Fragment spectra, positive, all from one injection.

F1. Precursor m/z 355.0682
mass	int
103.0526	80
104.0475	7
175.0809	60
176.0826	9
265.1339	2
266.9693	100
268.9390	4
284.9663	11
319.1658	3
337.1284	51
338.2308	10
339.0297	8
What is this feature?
Reads as siloxane background ion. A better scan would help confirm this. Estimated probability 0.93. RT = 682 s

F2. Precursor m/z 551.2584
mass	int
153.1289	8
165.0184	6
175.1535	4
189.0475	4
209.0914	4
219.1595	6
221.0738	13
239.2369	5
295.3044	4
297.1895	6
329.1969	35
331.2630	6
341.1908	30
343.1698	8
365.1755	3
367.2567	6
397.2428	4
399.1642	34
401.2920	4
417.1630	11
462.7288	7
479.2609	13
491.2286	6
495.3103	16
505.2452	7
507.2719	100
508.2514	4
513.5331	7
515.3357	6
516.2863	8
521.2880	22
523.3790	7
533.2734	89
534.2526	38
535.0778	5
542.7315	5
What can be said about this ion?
Ion formula probably C30H40NaO8+. RT = 678 s

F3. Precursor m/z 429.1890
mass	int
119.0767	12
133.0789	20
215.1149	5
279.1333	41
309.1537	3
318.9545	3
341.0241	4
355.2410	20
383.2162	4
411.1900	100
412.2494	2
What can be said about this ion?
Ion formula probably C24H29O7+. A better scan would help confirm this. Some main peaks are unassigned, so the spectrum may be mixed. RT = 696 s

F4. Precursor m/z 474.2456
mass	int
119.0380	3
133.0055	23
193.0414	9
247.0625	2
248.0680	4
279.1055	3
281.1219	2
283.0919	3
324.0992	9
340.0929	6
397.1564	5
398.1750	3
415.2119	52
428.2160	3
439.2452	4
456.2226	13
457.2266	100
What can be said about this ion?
Ion formula probably C26H36NO7+. RT = 688 s

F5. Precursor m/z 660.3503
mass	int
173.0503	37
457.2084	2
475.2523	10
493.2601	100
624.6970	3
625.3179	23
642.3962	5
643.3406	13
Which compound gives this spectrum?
Composition C39H50NO8+; not identified further. A better scan would help confirm this. Estimated probability 0.96. RT = 698 s.
Peak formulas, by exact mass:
  493.2601 = C33H35NO3+•

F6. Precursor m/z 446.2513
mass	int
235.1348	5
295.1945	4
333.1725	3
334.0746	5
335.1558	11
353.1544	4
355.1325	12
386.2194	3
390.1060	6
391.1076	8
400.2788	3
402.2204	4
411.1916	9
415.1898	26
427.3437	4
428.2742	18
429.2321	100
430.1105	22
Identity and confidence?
Ion formula probably C25H36NO6+. A better scan would help confirm this. Some main peaks are unassigned, so the spectrum may be mixed. RT = 713 s

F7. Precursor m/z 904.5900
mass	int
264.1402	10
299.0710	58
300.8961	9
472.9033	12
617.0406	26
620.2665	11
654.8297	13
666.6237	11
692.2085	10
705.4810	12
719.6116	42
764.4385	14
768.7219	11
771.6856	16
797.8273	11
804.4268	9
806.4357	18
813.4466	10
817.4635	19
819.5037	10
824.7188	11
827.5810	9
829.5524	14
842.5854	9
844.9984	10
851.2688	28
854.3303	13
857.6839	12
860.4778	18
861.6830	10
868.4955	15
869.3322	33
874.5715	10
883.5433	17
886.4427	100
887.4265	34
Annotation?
Ion formula probably C47H87NO13P+. A better scan would help confirm this. Some main peaks are unassigned, so the spectrum may be mixed. RT = 684 s

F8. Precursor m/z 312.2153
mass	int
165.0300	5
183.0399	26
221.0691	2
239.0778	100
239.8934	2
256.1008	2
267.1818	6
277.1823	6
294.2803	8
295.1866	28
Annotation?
Composition C17H30NO4+; not identified further. A better scan would help confirm this. Some main peaks are unassigned, so the spectrum may be mixed. RT = 678 s

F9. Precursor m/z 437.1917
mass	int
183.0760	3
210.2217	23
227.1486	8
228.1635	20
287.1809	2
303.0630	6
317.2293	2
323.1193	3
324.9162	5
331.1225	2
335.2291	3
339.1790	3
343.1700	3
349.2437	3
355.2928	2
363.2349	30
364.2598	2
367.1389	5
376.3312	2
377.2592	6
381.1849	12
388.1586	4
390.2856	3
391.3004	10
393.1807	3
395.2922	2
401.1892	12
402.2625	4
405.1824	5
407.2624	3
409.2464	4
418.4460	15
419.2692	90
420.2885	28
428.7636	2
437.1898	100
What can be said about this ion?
Ion formula probably C24H30NaO6+. A better scan would help confirm this. Some main peaks are unassigned, so the spectrum may be mixed. RT = 699 s

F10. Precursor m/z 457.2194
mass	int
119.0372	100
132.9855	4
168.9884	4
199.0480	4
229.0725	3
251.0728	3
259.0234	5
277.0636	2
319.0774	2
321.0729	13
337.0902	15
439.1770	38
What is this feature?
Ion formula probably C26H33O7+. This ion alone may not settle the call. Some main peaks are unassigned, so the spectrum may be mixed. RT = 683 s

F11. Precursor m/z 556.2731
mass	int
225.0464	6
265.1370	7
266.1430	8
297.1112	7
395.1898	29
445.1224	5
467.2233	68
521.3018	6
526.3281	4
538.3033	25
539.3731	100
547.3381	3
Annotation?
Ion formula probably C27H42NO11+. A better scan would help confirm this. Some main peaks are unassigned, so the spectrum may be mixed. RT = 701 s

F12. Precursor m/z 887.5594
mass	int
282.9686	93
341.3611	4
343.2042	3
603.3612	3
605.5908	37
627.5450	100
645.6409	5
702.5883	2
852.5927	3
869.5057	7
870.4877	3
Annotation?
A weak lead: PI 38:4, C47H83O13P, [M+H]+. A better scan would help confirm this. Estimated probability 0.69. RT = 687 s.
Peak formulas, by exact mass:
  282.9686 = C3H8O13P+

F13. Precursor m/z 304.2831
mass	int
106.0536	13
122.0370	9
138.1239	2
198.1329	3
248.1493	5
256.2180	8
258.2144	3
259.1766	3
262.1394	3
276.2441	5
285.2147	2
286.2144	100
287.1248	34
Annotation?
Ion formula probably C17H38NO3+. A better scan would help confirm this. Some main peaks are unassigned, so the spectrum may be mixed. RT = 706 s

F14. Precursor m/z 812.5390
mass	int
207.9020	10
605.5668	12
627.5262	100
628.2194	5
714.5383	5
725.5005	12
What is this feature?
Ion formula probably C44H79NO10P+. RT = 714 s

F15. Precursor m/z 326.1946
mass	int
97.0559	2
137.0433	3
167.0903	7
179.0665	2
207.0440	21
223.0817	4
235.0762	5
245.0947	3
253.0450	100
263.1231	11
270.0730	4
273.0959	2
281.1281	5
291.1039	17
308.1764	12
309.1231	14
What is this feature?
Composition C17H28NO5+; not identified further. A better scan would help confirm this. Some main peaks are unassigned, so the spectrum may be mixed. RT = 679 s

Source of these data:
Organism or sample type: Homo sapiens
Instrument: LTQ Orbitrap Velos
Preparation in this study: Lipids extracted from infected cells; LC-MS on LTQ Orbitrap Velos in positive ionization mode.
Dose: MOI 5
Strain: 2B4
Time: 48 h post-infection
Material: cells
Method: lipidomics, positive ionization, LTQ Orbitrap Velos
Treatment: mock infection
Project: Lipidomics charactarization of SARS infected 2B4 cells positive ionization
Keywords: proteomics
